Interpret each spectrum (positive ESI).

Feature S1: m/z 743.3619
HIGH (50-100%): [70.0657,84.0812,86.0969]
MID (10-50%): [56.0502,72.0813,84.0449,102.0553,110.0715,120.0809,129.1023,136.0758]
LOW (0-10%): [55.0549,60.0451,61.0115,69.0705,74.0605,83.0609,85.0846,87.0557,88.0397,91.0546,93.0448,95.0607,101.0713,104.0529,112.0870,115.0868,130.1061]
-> Small ions: 120.0809 C8H10N+, 115.0868 C5H11N2O+, 112.0870 C5H10N3+, 110.0715 C5H8N3+, 102.0553 C4H8NO2+, 91.0546 C7H7+, 88.0397 C3H6NO2+, 87.0557 C3H7N2O+, 86.0969 C5H12N+, 84.0812 C5H10N+, 84.0449 C4H6NO+, 83.0609 C4H7N2+, 74.0605 C3H8NO+, 72.0813 C4H10N+, 70.0657 C4H8N+, 60.0451 C2H6NO+, 56.0502 C3H6N+, 55.0549 C4H7+. No formula scored well. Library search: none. Elutes at 366 s.

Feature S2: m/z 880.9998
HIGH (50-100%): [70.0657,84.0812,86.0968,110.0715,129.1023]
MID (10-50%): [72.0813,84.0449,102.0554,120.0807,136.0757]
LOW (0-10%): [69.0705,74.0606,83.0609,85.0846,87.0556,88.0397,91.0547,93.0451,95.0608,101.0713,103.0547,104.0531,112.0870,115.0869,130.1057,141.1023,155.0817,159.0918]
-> Small ions: 159.0918 C10H11N2+, 120.0807 C8H10N+, 115.0869 C5H11N2O+, 112.0870 C5H10N3+, 110.0715 C5H8N3+, 102.0554 C4H8NO2+, 101.0713 C4H9N2O+, 91.0547 C7H7+, 86.0968 C5H12N+, 84.0812 C5H10N+, 84.0449 C4H6NO+, 83.0609 C4H7N2+, 74.0606 C3H8NO+, 72.0813 C4H10N+, 70.0657 C4H8N+. No formula scored well. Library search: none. Elutes at 367 s.

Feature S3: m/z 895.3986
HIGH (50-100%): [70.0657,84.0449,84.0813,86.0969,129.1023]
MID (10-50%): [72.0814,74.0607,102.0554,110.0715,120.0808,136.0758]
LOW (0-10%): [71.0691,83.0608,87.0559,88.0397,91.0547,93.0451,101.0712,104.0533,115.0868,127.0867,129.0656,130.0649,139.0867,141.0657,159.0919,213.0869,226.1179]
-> Small ions: 159.0919 C10H11N2+, 130.0649 C9H8N+, 129.0656 C5H9N2O2+, 120.0808 C8H10N+, 115.0868 C5H11N2O+, 110.0715 C5H8N3+, 102.0554 C4H8NO2+, 101.0712 C4H9N2O+, 93.0451 C5H5N2+, 91.0547 C7H7+, 88.0397 C3H6NO2+, 87.0559 C3H7N2O+, 86.0969 C5H12N+, 84.0813 C5H10N+, 84.0449 C4H6NO+, 83.0608 C4H7N2+, 74.0607 C3H8NO+, 72.0814 C4H10N+, 70.0657 C4H8N+. No formula scored well. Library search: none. Elutes at 369 s.

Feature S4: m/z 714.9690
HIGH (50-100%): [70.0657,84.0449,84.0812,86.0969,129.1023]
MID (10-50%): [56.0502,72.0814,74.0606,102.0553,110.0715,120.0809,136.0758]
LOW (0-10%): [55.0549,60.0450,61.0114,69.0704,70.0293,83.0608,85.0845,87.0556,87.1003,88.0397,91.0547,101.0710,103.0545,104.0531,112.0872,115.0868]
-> Small ions: 120.0809 C8H10N+, 115.0868 C5H11N2O+, 110.0715 C5H8N3+, 102.0553 C4H8NO2+, 101.0710 C4H9N2O+, 91.0547 C7H7+, 87.0556 C3H7N2O+, 86.0969 C5H12N+, 84.0812 C5H10N+, 84.0449 C4H6NO+, 83.0608 C4H7N2+, 74.0606 C3H8NO+, 72.0814 C4H10N+, 70.0657 C4H8N+, 60.0450 C2H6NO+, 56.0502 C3H6N+, 55.0549 C4H7+. No formula scored well. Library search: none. Elutes at 366 s.

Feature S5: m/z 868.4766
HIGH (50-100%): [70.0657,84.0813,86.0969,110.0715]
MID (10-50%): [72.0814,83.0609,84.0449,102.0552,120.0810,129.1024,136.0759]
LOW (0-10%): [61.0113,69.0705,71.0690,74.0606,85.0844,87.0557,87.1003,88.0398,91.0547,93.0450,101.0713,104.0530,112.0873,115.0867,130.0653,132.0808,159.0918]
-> Small ions: 159.0918 C10H11N2+, 120.0810 C8H10N+, 115.0867 C5H11N2O+, 112.0873 C5H10N3+, 110.0715 C5H8N3+, 102.0552 C4H8NO2+, 101.0713 C4H9N2O+, 93.0450 C5H5N2+, 91.0547 C7H7+, 88.0398 C3H6NO2+, 87.0557 C3H7N2O+, 86.0969 C5H12N+, 84.0813 C5H10N+, 84.0449 C4H6NO+, 83.0609 C4H7N2+, 74.0606 C3H8NO+, 72.0814 C4H10N+, 70.0657 C4H8N+, 69.0705 C5H9+. No formula scored well. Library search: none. Elutes at 364 s.

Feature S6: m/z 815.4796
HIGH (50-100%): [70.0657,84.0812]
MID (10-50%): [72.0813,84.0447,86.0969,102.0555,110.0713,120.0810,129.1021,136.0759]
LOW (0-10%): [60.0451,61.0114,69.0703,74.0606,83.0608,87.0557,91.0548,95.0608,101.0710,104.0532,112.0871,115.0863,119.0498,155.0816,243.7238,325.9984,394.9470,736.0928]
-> Small ions: 120.0810 C8H10N+, 115.0863 C5H11N2O+, 110.0713 C5H8N3+, 102.0555 C4H8NO2+, 101.0710 C4H9N2O+, 91.0548 C7H7+, 87.0557 C3H7N2O+, 86.0969 C5H12N+, 84.0812 C5H10N+, 84.0447 C4H6NO+, 83.0608 C4H7N2+, 74.0606 C3H8NO+, 72.0813 C4H10N+, 70.0657 C4H8N+. No formula scored well. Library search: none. Elutes at 370 s.

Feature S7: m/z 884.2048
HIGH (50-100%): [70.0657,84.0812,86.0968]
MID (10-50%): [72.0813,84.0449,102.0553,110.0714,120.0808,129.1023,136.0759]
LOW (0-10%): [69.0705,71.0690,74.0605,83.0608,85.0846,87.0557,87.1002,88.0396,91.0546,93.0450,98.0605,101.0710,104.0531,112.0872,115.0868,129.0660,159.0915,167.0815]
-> Small ions: 159.0915 C10H11N2+, 120.0808 C8H10N+, 115.0868 C5H11N2O+, 112.0872 C5H10N3+, 110.0714 C5H8N3+, 102.0553 C4H8NO2+, 101.0710 C4H9N2O+, 91.0546 C7H7+, 87.0557 C3H7N2O+, 86.0968 C5H12N+, 84.0812 C5H10N+, 84.0449 C4H6NO+, 83.0608 C4H7N2+, 74.0605 C3H8NO+, 72.0813 C4H10N+, 70.0657 C4H8N+. No formula scored well. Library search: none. Elutes at 367 s.

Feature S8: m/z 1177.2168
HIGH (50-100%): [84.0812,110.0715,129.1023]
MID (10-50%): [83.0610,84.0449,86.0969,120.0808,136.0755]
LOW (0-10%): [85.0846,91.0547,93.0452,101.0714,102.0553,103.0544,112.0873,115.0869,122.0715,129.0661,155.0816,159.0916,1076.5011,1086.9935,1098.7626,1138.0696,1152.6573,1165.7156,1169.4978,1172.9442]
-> Small ions: 159.0916 C10H11N2+, 129.0661 C5H9N2O2+, 122.0715 C6H8N3+, 120.0808 C8H10N+, 115.0869 C5H11N2O+, 112.0873 C5H10N3+, 110.0715 C5H8N3+, 103.0544 C8H7+, 102.0553 C4H8NO2+, 101.0714 C4H9N2O+, 93.0452 C5H5N2+, 91.0547 C7H7+, 86.0969 C5H12N+, 84.0812 C5H10N+, 84.0449 C4H6NO+, 83.0610 C4H7N2+. No formula scored well. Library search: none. Elutes at 367 s.

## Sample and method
Organism or sample type: Golden Syrian hamster
MS platform: Q Exactive Plus
Preparation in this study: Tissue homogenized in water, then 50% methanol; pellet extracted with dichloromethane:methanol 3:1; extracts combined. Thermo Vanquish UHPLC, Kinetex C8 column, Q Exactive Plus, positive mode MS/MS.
Material: spleen
Method: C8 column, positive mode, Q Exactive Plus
Health: infected with Leishmania donovani
Treatment: antibiotics
Data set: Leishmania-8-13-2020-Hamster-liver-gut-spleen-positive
